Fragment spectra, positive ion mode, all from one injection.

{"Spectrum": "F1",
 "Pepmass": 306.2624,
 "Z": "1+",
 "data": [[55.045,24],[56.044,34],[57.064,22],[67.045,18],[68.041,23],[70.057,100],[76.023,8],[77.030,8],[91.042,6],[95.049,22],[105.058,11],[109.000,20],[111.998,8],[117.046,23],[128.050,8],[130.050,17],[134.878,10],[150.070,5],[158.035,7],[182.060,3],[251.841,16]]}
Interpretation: Ion formula probably C16H36NO4+. This scan alone may not settle the call. Some main peaks are unassigned, so the spectrum may be mixed. Elutes at 84 s.

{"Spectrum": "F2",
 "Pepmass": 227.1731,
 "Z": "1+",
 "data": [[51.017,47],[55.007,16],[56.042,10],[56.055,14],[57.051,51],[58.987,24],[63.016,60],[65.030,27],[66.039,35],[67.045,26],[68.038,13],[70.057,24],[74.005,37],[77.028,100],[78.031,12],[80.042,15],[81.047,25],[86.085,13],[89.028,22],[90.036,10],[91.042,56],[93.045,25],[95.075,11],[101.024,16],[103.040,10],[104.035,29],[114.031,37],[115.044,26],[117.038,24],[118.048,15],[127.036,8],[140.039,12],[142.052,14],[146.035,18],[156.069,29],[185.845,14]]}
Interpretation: Ion formula probably C12H23N2O2+. This scan alone may not settle the call. Some main peaks are unassigned, so the spectrum may be mixed. Elutes at 85 s.

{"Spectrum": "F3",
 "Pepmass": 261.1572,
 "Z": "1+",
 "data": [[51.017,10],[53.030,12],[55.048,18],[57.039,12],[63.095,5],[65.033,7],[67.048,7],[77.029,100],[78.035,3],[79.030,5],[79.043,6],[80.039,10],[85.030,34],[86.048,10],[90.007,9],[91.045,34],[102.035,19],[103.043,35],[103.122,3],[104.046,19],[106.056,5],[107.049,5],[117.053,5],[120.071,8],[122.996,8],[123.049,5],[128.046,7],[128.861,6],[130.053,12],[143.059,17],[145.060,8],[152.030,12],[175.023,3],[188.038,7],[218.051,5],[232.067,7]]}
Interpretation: Ion formula probably C15H21N2O2+. This scan alone may not settle the call. Some main peaks are unassigned, so the spectrum may be mixed. Elutes at 87 s.

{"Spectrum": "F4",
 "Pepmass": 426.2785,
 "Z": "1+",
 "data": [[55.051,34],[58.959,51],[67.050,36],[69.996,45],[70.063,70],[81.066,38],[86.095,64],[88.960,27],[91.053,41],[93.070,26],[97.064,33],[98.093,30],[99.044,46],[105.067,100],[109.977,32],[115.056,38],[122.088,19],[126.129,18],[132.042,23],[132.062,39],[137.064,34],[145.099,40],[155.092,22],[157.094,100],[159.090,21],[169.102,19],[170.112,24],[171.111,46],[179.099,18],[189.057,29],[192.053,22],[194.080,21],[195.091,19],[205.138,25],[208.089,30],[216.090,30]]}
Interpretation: Small ions: 126.129 C8H16N+, 86.095 C5H12N+, 70.063 C4H8N+. Elutes at 89 s.

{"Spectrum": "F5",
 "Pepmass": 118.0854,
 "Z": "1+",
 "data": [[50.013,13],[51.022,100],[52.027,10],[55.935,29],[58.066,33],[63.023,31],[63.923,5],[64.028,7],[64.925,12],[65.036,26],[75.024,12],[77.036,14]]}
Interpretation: Composition C5H12NO2+; not identified further. This scan alone may not settle the call. Elutes at 90 s.

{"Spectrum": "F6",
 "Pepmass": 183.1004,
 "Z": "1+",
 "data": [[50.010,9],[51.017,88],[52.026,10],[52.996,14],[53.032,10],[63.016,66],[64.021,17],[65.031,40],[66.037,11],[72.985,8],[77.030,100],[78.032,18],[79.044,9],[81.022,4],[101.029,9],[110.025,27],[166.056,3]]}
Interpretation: Ion formula probably C10H15O3+. This scan alone may not settle the call. Some main peaks are unassigned, so the spectrum may be mixed. Elutes at 93 s.

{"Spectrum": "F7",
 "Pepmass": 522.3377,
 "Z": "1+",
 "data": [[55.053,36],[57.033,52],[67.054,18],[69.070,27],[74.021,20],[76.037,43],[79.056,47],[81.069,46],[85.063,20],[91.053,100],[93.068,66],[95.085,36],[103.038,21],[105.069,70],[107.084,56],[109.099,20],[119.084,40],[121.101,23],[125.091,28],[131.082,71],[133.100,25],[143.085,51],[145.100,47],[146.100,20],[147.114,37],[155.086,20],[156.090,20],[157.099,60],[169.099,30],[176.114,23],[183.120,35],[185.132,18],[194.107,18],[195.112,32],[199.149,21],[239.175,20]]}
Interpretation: Ion formula probably C29H48NO7+. Elutes at 95 s.
Assigned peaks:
199.149 C15H19+
185.132 C14H17+
157.099 C12H13+
155.086 C12H11+
145.100 C11H13+
143.085 C11H11+
133.100 C10H13+
121.101 C9H13+
119.084 C9H11+
107.084 C8H11+
105.069 C8H9+
103.038 C4H7O3+
95.085 C7H11+
93.068 C7H9+
91.053 C7H7+
85.063 C5H9O+
81.069 C6H9+
69.070 C5H9+
67.054 C5H7+
57.033 C3H5O+
55.053 C4H7+

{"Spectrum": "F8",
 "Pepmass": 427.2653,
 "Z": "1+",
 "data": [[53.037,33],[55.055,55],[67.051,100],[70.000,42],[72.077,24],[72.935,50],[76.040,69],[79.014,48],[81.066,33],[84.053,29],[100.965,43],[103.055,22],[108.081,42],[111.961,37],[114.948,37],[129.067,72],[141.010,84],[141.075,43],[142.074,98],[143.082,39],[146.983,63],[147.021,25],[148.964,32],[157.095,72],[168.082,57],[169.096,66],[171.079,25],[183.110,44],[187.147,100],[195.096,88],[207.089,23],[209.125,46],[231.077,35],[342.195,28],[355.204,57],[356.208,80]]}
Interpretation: Small ions: 108.081 C7H10N+, 103.055 C8H7+, 76.040 C2H6NO2+, 55.055 C4H7+. Elutes at 96 s.

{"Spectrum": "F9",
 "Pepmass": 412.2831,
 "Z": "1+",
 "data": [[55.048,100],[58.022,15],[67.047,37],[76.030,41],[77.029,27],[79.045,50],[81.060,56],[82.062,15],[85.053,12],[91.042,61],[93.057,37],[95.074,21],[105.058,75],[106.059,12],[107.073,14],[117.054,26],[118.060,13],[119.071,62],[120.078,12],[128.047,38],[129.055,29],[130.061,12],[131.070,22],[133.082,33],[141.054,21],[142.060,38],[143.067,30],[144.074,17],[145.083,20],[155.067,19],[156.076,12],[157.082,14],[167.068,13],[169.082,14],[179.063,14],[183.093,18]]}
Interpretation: Ion formula probably C26H38NO3+. This ion alone may not settle the call. Some main peaks are unassigned, so the spectrum may be mixed. Elutes at 99 s.

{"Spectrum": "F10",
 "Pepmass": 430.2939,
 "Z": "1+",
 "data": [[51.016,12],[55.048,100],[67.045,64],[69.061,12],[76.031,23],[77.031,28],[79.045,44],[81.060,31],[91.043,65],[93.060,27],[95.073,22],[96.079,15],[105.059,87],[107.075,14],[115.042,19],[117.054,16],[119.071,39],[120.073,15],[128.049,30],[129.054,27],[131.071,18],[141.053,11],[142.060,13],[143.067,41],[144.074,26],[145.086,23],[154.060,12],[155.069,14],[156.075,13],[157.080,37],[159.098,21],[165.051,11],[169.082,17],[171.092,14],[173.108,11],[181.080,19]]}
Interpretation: Ion formula probably C26H40NO4+. This scan alone may not settle the call. Some main peaks are unassigned, so the spectrum may be mixed. Elutes at 99 s.

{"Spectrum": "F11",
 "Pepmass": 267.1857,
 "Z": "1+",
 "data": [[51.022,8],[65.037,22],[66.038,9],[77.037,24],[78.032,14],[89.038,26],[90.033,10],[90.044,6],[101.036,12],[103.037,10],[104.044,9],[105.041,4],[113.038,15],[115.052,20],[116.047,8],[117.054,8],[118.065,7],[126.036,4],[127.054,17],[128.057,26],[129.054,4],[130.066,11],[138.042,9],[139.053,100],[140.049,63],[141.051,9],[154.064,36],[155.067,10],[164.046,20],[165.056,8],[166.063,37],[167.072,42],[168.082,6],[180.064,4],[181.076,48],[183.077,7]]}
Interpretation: Probably not a sample metabolite as such: calcium adduct ion, CaC14H29NO+. Elutes at 100 s.

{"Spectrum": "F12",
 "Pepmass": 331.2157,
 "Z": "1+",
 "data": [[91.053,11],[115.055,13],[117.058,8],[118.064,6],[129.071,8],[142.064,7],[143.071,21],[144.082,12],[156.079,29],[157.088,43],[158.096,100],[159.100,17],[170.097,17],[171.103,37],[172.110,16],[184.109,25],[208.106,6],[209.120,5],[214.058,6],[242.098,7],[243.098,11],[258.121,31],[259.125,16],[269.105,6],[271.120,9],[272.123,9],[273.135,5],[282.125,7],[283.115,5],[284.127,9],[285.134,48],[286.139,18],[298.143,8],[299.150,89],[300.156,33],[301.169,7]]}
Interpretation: Tentatively CN1C(=CC2=[N+](C)c3ccccc3C2(C)C)C(C)(C)c2ccccc21 (C23H27N2, [M]+). Some main peaks are unassigned, so the spectrum may be mixed. Elutes at 102 s.

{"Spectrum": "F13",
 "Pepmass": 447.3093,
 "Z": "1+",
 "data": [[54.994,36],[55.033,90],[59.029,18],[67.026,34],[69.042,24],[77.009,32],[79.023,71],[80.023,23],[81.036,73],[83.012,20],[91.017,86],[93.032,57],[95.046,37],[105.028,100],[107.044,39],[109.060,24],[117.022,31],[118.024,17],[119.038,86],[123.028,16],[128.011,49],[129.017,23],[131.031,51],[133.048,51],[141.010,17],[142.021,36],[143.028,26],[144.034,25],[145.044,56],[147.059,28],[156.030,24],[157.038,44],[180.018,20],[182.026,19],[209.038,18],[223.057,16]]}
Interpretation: Composition C27H43O5+; not identified further. This scan alone may not settle the call. Some main peaks are unassigned, so the spectrum may be mixed. Elutes at 105 s.

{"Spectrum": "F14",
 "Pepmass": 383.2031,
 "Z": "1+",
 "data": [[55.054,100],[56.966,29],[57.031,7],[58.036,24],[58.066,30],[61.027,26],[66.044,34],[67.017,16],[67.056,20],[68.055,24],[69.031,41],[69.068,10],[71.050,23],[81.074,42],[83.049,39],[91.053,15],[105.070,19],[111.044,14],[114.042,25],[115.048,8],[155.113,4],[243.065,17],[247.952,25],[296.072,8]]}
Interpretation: Small ions: 105.070 C8H9+, 67.056 C5H7+, 61.027 C2H5O2+, 58.066 C3H8N+, 55.054 C4H7+. Elutes at 106 s.

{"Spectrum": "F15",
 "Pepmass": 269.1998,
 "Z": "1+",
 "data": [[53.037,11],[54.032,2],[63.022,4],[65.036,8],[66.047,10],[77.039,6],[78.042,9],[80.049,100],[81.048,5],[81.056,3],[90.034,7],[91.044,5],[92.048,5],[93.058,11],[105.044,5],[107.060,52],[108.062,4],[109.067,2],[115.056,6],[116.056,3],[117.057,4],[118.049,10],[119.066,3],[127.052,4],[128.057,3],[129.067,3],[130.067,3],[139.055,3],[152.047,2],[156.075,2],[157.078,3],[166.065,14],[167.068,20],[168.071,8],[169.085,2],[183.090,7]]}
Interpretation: Likely 6PPD, CC(C)CC(C)Nc1ccc(Nc2ccccc2)cc1 (C18H24N2, [M+H]+). Elutes at 108 s.
Possible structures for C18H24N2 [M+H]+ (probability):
6PPD, CC(C)CC(C)Nc1ccc(Nc2ccccc2)cc1 88%
4-N-hexan-2-yl-1-N-phenylbenzene-1,4-diamine, CCCCC(C)Nc1ccc(Nc2ccccc2)cc1 4%
other 8%
Assigned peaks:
183.090 C12H11N2+
107.060 C6H7N2+
105.044 C6H5N2+
92.048 C6H6N+
90.034 C6H4N+
80.049 C5H6N+
77.039 C6H5+ phenyl
53.037 C4H5+

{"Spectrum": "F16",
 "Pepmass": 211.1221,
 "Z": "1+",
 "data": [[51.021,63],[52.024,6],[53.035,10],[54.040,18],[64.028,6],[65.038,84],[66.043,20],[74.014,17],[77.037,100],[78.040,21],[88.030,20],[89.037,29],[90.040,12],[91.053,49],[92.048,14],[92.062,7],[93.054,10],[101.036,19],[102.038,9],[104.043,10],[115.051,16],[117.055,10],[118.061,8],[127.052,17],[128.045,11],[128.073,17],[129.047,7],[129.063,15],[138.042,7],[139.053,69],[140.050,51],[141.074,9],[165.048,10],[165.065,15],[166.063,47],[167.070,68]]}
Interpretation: Ion C14H15N2+, likely [M+H]+ of C14H14N2; structure open. Some main peaks are unassigned, so the spectrum may be mixed. Elutes at 109 s.

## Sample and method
Sample origin: Antarctic bacteria
Mass spectrometer: Agilent QTOF
Preparation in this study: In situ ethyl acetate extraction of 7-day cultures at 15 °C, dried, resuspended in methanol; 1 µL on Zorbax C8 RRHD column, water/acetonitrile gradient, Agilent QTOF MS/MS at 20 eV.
Medium: CGA
Title: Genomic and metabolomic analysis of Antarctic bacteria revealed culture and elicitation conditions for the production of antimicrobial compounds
